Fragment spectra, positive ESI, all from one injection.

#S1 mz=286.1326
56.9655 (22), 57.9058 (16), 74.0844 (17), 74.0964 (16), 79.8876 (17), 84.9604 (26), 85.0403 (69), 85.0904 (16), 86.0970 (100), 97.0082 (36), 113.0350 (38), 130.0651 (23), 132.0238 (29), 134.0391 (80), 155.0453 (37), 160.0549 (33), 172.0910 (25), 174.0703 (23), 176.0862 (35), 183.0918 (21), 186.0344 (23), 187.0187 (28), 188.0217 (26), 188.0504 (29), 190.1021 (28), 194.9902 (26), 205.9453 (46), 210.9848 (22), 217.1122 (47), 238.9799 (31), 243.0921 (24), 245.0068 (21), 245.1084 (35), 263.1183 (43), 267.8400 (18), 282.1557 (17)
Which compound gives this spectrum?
Fragments with one fitting formula: 130.0651 C9H8N+, 113.0350 C4H5N2O2+, 86.0970 C5H12N+, 85.0403 C3H5N2O+, 74.0964 C4H12N+. Often a marker: 130.0651 (indole methylene), 86.0970 (leucine or isoleucine immonium); isomers are possible. No formula scored well. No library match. Retention 3.3 min. Energy setting: 55.

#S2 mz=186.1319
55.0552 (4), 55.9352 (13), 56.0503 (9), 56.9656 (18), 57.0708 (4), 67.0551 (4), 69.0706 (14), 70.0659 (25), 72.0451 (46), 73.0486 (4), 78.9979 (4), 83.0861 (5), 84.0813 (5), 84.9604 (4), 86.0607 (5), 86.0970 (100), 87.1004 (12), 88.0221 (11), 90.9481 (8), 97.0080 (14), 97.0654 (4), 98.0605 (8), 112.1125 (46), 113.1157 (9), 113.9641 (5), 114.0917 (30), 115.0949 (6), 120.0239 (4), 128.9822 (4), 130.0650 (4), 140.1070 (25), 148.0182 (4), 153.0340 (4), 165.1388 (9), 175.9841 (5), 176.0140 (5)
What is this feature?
Composition C9H17N2O2+; not identified further. Likely class: Carboxylic acids and derivatives. What was isolated is the M+1 isotope of that ion. (p = 0.94). Retention 3.3 min. Energy setting: 55.

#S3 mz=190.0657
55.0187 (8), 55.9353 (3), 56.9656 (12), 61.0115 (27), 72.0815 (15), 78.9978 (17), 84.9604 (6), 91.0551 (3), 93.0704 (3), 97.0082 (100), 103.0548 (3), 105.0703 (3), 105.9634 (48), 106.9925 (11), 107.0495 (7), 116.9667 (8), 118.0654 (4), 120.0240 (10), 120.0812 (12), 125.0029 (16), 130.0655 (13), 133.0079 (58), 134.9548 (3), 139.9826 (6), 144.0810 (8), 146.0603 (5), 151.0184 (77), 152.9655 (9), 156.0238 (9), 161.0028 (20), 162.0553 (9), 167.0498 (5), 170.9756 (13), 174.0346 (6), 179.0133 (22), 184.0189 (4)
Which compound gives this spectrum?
Fragments with one fitting formula: 72.0815 C4H10N+. No formula scored well. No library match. The spectrum may be mixed. Retention 3.4 min. Energy setting: 55.

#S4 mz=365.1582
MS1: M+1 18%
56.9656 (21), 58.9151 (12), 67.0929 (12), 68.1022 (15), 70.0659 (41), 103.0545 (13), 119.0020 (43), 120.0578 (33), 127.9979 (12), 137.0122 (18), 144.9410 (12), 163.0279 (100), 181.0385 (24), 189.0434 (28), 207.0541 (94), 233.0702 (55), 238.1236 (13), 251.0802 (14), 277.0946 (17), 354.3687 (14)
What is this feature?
Fragments with one fitting formula: 103.0545 C8H7+, 70.0659 C4H8N+. Often a marker: 70.0659 (proline immonium); isomers are possible. No formula scored well. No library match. Retention 3.5 min. Energy setting: 55.

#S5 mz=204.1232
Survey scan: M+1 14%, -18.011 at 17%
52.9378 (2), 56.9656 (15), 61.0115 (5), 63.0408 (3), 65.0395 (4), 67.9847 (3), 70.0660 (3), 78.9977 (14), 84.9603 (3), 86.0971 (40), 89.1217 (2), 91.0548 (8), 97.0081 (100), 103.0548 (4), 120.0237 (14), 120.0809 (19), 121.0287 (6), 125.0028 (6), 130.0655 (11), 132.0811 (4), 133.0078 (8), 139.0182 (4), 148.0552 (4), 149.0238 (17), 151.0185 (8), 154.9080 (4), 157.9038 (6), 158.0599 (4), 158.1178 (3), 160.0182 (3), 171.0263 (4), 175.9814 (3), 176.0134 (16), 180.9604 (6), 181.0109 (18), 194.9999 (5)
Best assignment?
Composition C9H18NO4+; not identified further. Some main peaks are unassigned, so the spectrum may be mixed. Retention 3.7 min. Energy setting: 55.

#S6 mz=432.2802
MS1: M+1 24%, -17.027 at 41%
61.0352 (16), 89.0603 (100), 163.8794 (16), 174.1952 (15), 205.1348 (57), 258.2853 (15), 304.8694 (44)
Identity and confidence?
Composition C18H42NO10+; not identified further. This scan alone may not settle the call. Some main peaks are unassigned, so the spectrum may be mixed. Retention 3.7 min. Energy setting: 55.

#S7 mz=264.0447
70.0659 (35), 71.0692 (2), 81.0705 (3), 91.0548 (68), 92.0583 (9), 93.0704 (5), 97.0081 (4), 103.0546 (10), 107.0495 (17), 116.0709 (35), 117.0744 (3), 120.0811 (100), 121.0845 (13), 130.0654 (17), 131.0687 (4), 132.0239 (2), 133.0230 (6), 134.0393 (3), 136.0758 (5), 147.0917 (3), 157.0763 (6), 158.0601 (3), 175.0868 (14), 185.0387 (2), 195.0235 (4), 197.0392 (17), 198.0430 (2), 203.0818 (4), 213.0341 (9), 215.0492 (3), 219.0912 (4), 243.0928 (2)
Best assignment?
Fragments with one fitting formula: 157.0763 C10H9N2+, 130.0654 C9H8N+, 107.0495 C7H7O+, 103.0546 C8H7+, 91.0548 C7H7+. Often a marker: 130.0654 (indole methylene), 91.0548 (benzyl or tropylium); isomers are possible. No formula scored well. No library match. The spectrum may be mixed. Retention 3.7 min. Energy setting: 55.

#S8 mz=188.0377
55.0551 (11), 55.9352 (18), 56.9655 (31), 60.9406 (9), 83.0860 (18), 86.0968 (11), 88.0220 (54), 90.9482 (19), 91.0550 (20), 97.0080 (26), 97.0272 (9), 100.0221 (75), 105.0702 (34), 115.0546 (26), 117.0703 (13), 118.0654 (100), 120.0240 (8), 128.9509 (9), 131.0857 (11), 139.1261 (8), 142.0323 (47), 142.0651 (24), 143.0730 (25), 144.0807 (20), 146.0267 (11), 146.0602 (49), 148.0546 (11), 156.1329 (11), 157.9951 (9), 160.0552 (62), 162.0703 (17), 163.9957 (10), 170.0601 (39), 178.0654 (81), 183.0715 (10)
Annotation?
Precursor loses CH2O2 to 142.0323. Fragments with one fitting formula: 115.0546 C9H7+, 91.0550 C7H7+. Often a marker: 91.0550 (benzyl or tropylium); isomers are possible. No formula scored well. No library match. The spectrum may be mixed. Retention 3.7 min. Energy setting: 55.

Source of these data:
Sample origin: Bacteroides thetaiotaomicron
Mass spectrometer: Thermo Q-Exactive HF
Study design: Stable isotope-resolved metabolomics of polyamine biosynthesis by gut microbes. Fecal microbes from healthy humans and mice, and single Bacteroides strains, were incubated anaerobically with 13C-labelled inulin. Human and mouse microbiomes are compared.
Time: 24 h
Strain: ATCC 29148
Method: Fmoc-derivatization-LC-HRMS
Treatment: 13C-labelled inulin tracer
Material: microbial cells
Title: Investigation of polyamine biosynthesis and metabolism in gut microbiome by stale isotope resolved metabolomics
